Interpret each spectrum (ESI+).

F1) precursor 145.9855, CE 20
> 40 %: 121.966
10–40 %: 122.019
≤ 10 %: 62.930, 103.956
Reads as inorganic or metal-containing ion. Retention 4.0 min.

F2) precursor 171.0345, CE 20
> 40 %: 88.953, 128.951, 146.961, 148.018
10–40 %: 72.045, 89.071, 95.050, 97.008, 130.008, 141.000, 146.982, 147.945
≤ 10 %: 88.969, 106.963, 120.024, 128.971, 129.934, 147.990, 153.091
No annotation. The spectrum may be mixed. Retention 4.0 min.

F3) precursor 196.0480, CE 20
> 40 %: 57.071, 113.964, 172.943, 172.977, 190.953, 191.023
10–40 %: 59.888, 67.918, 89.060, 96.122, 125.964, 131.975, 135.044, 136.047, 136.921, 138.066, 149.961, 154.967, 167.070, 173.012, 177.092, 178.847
Unassigned. The spectrum may be mixed. Retention 4.0 min.

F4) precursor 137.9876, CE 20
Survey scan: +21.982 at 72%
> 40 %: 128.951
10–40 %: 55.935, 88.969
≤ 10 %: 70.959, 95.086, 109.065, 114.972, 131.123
Reads as inorganic or metal-containing ion. Retention 4.1 min.

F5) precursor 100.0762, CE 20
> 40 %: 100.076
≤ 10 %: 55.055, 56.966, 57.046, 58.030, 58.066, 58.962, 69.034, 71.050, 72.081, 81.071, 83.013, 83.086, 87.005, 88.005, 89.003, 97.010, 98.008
Losses from the precursor: C2H2O to 58.066, C3H6 to 58.030, CH3NO to 55.055. The spectrum may be mixed. Retention 4.1 min.

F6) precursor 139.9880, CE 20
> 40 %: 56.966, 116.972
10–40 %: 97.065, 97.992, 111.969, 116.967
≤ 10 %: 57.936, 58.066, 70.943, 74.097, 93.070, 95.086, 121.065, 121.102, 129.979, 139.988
Reads as inorganic or metal-containing ion. The spectrum may be mixed. Retention 4.1 min.

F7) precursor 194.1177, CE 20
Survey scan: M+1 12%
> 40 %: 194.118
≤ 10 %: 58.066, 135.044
Tentatively (4-carboxyphenyl)methyl-trimethylazanium, C[N+](C)(C)Cc1ccc(C(=O)O)cc1 (C11H16NO2, [M]+). Retention 4.1 min.
Assigned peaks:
  194.118: precursor
  135.044: C8H7O2+ (C3H9N lost)
  58.066: C3H8N+
Structure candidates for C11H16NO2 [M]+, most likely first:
  (4-carboxyphenyl)methyl-trimethylazanium, C[N+](C)(C)Cc1ccc(C(=O)O)cc1 0.58
  (3-carboxyphenyl)methyl-trimethylazanium, C[N+](C)(C)Cc1cccc(C(=O)O)c1 0.06
  something else 0.36

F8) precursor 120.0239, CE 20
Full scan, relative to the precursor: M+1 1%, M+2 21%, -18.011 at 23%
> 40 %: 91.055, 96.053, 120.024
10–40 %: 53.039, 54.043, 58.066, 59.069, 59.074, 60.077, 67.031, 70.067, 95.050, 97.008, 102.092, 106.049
Unassigned. Retention 4.1 min.

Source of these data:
Instrument: Thermo Q Exactive HF hybrid Orbitrap
Study design: Particulate metabolites were measured in surface seawater near the Hawaiian coast during a volcanic eruption. Stations differ in impact from lava-driven upwelling, with one station inside a phytoplankton bloom and another oligotrophic. The study asks how community metabolism differs between them.
Run type: pooled QC
Sample metadata: material: Phytoplankton
Dataset: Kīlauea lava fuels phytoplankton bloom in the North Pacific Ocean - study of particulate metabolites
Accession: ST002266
